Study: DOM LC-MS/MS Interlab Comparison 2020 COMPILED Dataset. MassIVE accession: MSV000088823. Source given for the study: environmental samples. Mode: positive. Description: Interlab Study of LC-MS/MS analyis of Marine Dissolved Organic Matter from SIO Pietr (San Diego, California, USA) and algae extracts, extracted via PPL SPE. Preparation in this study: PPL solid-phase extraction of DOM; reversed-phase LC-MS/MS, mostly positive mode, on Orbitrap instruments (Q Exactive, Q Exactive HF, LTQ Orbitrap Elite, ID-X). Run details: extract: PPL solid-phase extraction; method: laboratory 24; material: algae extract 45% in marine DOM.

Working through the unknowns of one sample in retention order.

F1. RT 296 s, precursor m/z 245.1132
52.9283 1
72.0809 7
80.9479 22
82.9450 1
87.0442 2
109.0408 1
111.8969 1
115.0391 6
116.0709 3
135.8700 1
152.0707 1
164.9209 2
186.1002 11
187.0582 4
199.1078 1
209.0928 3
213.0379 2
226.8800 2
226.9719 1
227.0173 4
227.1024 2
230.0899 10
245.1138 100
The ion is C10H17N2O5+. Likely class: Carboxylic acids and derivatives. Confidence 0.99.
Peaks: m/z 72.0809 C4H10N+ | m/z 87.0442 C4H7O2+ | m/z 115.0391 C5H7O3+ | m/z 116.0709 C5H10NO2+ | m/z 152.0707 C8H10NO2+ | m/z 199.1078 C9H15N2O3+ | m/z 209.0928 C10H13N2O3+ | m/z 227.1024 C10H15N2O4+ | m/z 230.0899 C9H14N2O5+• | m/z 245.1138 precursor

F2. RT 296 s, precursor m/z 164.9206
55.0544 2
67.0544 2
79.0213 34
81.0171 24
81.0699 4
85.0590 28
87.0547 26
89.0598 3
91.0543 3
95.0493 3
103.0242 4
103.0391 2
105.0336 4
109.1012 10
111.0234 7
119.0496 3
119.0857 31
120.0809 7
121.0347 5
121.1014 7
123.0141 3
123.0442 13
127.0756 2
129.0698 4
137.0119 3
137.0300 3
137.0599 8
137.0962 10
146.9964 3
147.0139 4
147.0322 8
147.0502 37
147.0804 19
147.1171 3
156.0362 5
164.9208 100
No formula scored well. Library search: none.

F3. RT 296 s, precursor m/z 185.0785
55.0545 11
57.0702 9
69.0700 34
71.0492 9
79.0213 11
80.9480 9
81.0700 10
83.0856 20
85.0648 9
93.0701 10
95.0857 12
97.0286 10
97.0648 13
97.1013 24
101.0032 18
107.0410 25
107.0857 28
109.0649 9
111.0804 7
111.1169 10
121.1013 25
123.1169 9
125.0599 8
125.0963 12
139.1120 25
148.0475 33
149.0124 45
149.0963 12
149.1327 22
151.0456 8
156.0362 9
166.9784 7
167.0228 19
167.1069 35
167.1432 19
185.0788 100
Tentative composition C7H14NaO4+.

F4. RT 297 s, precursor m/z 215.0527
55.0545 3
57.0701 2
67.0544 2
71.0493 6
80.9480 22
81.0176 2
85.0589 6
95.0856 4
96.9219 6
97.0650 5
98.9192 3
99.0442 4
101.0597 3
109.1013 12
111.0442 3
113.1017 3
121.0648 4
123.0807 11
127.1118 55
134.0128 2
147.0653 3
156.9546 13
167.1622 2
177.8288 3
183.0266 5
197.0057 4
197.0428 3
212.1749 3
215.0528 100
Tentative composition C7H12NaO6+.

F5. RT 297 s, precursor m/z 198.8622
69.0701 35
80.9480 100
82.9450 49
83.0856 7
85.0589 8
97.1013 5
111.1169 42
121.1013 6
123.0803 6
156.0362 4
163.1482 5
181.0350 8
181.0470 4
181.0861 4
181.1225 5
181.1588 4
No formula scored well. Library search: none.

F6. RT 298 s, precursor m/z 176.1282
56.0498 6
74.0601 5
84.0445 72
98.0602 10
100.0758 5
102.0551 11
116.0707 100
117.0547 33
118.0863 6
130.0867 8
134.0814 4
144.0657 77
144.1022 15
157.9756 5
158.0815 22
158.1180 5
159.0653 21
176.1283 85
Likely formula C8H17NO3 ([M+H]+, ion C8H18NO3+). Confidence 0.88.
Peaks: m/z 56.0498 C3H6N+ | m/z 74.0601 C3H8NO+ | m/z 84.0445 C4H6NO+ | m/z 98.0602 C5H8NO+ | m/z 100.0758 C5H10NO+ | m/z 102.0551 C4H8NO2+ | m/z 116.0707 C5H10NO2+ | m/z 117.0547 C5H9O3+ | m/z 118.0863 C5H12NO2+ | m/z 130.0867 C6H12NO2+ | m/z 134.0814 C5H12NO3+ | m/z 144.1022 C7H14NO2+ | m/z 158.1180 C8H16NO2+ | m/z 176.1283 precursor

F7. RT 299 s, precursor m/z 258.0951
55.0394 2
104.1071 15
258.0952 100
Tentatively Methyl 2-acetamido-2-deoxy-glucopyranoside, COC1OC(CO)C(O)C(O)C1NC(C)=O or a related isomer (C9H17NO6, [M+Na]+). Another ion of the same compound would help confirm this. Confidence 0.56.
Peaks: m/z 104.1071 C5H14NO+ | m/z 258.0952 precursor

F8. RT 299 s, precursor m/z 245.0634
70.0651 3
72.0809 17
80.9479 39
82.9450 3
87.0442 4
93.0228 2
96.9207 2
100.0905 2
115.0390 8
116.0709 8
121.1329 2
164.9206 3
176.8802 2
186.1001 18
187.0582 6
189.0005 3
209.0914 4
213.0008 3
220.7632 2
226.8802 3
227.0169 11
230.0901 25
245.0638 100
By mass alone: 115.0390 C5H7O3+, 87.0442 C4H7O2+, 70.0651 C4H8N+. No formula scored well. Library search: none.

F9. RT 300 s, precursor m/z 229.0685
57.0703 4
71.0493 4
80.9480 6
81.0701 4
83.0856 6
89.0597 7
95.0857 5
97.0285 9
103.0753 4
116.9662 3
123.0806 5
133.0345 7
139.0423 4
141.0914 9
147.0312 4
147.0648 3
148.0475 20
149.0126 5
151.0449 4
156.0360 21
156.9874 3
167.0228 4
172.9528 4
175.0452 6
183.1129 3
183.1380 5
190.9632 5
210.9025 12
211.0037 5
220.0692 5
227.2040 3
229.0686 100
The ion is C8H14NaO6+. This scan alone may not settle the call.

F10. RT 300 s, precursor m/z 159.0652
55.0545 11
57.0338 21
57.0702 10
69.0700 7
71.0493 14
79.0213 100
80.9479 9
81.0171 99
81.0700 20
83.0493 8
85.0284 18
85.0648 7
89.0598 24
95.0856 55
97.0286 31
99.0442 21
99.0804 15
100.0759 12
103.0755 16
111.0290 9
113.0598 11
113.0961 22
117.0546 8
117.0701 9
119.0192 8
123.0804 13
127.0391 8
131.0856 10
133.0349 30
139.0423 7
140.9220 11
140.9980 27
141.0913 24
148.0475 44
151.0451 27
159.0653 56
Likely formula C7H10O4 ([M+H]+, ion C7H11O4+).

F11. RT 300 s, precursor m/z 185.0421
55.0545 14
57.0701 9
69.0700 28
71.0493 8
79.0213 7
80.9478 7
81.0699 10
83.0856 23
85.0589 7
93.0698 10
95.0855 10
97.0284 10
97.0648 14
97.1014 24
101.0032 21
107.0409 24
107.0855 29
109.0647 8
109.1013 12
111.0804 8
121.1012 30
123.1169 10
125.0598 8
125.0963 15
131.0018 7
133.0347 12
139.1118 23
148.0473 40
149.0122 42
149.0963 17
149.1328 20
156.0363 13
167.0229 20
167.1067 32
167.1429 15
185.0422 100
Tentative composition C6H10NaO5+.

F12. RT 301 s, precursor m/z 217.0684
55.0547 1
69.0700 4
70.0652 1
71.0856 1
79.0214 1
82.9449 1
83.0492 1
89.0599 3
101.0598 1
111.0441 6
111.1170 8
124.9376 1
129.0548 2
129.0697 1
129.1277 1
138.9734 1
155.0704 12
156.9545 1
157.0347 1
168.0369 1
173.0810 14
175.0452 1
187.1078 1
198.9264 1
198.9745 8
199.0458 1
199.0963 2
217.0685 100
Tentative composition C7H14NaO6+. This spectrum alone may not be enough to confirm it.

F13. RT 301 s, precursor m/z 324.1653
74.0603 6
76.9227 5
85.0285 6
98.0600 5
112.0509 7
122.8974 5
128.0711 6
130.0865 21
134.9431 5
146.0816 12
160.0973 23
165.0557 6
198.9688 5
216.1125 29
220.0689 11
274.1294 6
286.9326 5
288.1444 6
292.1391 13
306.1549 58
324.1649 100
Likely formula C13H25NO8 ([M+H]+, ion C13H26NO8+). Confidence 0.90.
Peaks: m/z 74.0603 C3H8NO+ | m/z 85.0285 C4H5O2+ | m/z 98.0600 C5H8NO+ | m/z 128.0711 C6H10NO2+ | m/z 130.0865 C6H12NO2+ | m/z 146.0816 C6H12NO3+ | m/z 160.0973 C7H14NO3+ | m/z 165.0557 C9H9O3+ | m/z 274.1294 C12H20NO6+ | m/z 288.1444 C13H22NO6+ | m/z 292.1391 C12H22NO7+ | m/z 306.1549 C13H24NO7+ | m/z 324.1649 precursor

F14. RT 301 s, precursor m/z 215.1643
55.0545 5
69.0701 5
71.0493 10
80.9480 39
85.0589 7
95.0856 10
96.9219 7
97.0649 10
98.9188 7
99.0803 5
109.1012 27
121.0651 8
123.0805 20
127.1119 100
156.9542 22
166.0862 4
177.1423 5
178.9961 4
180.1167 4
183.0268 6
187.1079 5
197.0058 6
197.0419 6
Tentative composition C12H23O3+. Confidence 0.59.
Peaks: m/z 55.0545 C4H7+ | m/z 69.0701 C5H9+ | m/z 71.0493 C4H7O+ | m/z 95.0856 C7H11+ | m/z 97.0649 C6H9O+ | m/z 99.0803 C6H11O+ | m/z 109.1012 C8H13+ | m/z 127.1119 C8H15O+

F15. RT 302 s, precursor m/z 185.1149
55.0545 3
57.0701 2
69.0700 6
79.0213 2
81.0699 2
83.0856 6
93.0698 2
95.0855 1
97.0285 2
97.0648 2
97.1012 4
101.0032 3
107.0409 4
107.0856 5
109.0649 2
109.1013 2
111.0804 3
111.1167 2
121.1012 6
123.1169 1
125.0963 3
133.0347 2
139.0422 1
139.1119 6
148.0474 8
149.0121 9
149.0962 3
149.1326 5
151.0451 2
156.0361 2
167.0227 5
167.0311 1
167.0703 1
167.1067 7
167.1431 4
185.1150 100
The ion is C8H18NaO3+.

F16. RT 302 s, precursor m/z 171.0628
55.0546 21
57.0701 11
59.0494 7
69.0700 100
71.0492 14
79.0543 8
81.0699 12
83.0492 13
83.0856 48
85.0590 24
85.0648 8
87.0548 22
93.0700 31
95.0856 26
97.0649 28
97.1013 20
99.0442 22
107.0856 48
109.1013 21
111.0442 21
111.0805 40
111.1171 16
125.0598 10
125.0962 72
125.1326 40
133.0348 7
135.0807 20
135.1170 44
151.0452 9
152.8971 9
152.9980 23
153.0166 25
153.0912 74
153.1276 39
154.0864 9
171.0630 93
Likely formula C6H12O4 ([M+Na]+, ion C6H12NaO4+).
